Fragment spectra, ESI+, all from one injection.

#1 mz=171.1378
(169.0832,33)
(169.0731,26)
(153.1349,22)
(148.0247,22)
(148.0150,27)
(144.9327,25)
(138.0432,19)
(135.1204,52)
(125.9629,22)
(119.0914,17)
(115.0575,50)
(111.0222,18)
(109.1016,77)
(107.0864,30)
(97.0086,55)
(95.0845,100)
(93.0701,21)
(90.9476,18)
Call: Best ion formula, uncertain: C10H19O2+. Some main peaks are unassigned, so the spectrum may be mixed. Observed at 7.1 min.

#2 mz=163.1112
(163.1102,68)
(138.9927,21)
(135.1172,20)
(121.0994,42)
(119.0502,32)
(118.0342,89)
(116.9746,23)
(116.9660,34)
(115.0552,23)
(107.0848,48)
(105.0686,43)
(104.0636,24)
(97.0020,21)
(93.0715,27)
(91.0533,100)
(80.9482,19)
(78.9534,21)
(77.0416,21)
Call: Best ion formula, uncertain: C11H15O+. Some main peaks are unassigned, so the spectrum may be mixed. Observed at 8.1 min.

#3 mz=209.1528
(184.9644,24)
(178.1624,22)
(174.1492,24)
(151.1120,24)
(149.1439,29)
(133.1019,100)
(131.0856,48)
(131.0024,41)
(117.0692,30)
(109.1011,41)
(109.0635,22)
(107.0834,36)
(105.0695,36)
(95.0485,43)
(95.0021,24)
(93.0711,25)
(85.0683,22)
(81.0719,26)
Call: Ion formula C13H21O2+; adduct and structure open. Some main peaks are unassigned, so the spectrum may be mixed. Observed at 8.6 min.

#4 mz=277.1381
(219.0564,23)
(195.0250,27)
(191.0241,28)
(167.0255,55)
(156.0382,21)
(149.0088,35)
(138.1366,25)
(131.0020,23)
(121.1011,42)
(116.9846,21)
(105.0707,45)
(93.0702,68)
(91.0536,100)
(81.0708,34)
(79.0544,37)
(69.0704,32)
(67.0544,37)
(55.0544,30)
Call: Low-mass fragments fit 121.1011 C9H13+, 105.0707 C8H9+, 93.0702 C7H9+, 91.0536 C7H7+, 79.0544 C6H7+, 69.0704 C5H9+, 67.0544 C5H7+, 55.0544 C4H7+. Often a marker: 91.0536 (benzyl or tropylium); isomers are possible. No confident formula. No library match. Observed at 9.4 min.

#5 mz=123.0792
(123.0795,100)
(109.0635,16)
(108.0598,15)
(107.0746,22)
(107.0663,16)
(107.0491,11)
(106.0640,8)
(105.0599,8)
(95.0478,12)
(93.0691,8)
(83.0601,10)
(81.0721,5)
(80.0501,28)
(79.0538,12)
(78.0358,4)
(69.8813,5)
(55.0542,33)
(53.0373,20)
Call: Mass differences fit C2H4 to 95.0478, CH2O to 93.0691. Low-mass fragments fit 93.0691 C7H9+, 83.0601 C4H7N2+, 80.0501 C5H6N+, 79.0538 C6H7+, 55.0542 C4H7+. No confident formula. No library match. Observed at 12.4 min.

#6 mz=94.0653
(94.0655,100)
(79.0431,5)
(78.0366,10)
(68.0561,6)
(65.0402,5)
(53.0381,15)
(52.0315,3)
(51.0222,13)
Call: Ion formula C6H8N+; adduct and structure open. A better scan would help confirm this. Observed at 15.6 min.
Annotated peaks: 51.0222 C4H3+ (loss of C2H5N) | 53.0381 C4H5+ (loss of C2H3N) | 94.0655 C6H8N+ precursor

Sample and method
Species: Dictyotales
MS platform: UHPLC-ESI-MS qTof
Preparation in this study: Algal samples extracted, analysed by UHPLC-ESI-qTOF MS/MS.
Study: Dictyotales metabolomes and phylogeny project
